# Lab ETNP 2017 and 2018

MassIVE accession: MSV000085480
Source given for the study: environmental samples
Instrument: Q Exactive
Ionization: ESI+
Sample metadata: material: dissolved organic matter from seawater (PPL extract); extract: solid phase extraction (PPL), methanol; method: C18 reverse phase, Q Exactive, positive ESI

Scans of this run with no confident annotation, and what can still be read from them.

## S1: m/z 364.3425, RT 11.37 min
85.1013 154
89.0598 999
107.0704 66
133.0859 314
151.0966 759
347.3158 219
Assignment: Main product ions: 347.3158 C20H43O4+, 151.0966 C6H15O4+, 107.0704 C4H11O3+, 85.1013 C6H13+. [M+NH4]+ of C20H42O4; a weak lead is 2-[2-(2-tetradecoxyethoxy)ethoxy]ethanol, CCCCCCCCCCCCCCOCCOCCOCCO or something close to it.
Structure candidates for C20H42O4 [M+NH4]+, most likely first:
  0.61 2-[2-(2-tetradecoxyethoxy)ethoxy]ethanol, CCCCCCCCCCCCCCOCCOCCOCCO
  0.39 not listed

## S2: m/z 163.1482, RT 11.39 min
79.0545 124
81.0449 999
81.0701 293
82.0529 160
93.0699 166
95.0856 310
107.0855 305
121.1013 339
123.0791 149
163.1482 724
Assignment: Ion formula probably C12H19+.

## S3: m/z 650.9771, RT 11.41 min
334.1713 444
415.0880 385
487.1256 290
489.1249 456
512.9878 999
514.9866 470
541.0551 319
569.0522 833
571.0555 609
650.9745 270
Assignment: Unassigned.
